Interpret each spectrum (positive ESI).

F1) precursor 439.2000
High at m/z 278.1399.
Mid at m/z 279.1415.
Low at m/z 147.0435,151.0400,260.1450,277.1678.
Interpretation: Ion C23H27N4O5+, likely [M+H]+ of C23H26N4O5; structure open. A better scan would help confirm this. Confidence 0.71. Retention 79 s.

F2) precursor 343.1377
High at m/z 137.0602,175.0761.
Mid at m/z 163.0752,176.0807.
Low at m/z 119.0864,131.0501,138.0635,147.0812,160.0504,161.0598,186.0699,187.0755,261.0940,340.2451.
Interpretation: Ion C16H23O8+, likely [M+H]+ of C16H22O8; structure open. Confidence 0.78. Retention 136 s.

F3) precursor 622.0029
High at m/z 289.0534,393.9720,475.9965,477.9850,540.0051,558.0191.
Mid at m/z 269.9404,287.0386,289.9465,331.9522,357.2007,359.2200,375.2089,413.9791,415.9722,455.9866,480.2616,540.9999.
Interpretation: Likely inorganic or metal-containing ion. Confidence 0.80. Retention 180 s.

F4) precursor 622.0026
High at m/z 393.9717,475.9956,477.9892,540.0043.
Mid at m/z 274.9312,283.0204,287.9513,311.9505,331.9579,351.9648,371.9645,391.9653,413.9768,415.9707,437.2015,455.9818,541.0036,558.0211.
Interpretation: Likely inorganic or metal-containing ion. A better scan would help confirm this. Confidence 0.78. Retention 278 s.

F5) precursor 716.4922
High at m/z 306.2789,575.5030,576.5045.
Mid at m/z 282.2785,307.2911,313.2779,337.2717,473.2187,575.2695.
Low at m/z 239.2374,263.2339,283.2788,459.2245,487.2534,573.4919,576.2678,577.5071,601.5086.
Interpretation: Tentatively the lipid PS 32:1 (C38H72NO10P, [M+H-H2O]+). Confidence 0.58. Retention 450 s.

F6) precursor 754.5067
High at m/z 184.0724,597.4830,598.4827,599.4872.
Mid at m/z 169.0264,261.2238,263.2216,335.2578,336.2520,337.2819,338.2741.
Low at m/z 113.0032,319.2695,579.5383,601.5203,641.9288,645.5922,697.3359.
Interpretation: Assigned ions: 335.2578 C21H35O3+, 263.2216 C14H31O4+, 184.0724 C5H15NO4P+, 169.0264 C4H10O5P+. Tentatively the lipid PS O-35:5 (C41H72NO9P, [M+H]+). Confidence 0.53. Retention 795 s.

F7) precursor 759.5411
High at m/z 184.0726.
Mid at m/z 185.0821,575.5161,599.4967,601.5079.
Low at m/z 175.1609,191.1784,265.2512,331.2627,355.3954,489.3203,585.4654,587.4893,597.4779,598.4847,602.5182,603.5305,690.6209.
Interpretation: Tentatively the lipid SM 39:8;O2 (C44H75N2O6P, [M+H]+). Confidence 0.53. Retention 813 s.

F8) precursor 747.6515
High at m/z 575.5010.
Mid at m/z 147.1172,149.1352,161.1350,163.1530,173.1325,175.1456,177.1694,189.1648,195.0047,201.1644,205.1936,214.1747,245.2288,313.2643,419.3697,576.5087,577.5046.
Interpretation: Ion formula probably C47H87O6+. Confidence 0.58. Retention 832 s.

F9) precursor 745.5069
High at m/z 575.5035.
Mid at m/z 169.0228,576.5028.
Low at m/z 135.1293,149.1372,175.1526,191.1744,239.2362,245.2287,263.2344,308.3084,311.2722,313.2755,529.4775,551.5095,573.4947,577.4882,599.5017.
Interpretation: Main product ions: 575.5035 C37H67O4+, 313.2755 C19H37O3+, 239.2362 C16H31O+. Ion C40H74O10P+, likely [M+H]+ of C40H73O10P; structure open. Class: Glycerophospholipids. Confidence 0.89. Retention 853 s.
Structure candidates for C40H73O10P [M+H]+, most likely first: CCCCCC=CCC=CCCCCCCCC(=O)OC(COC(=O)CCCCCCCCCCCCCCC)COP(=O)(O)OCC(=O)CO (0.13); something else (0.87)

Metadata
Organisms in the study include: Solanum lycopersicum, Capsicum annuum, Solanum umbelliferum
Acquired on: micrOTOF-Q II
Extract: ethyl acetate:methanol:water 2:2:1
Material: stem
Title: 3D Nightshades MTQ
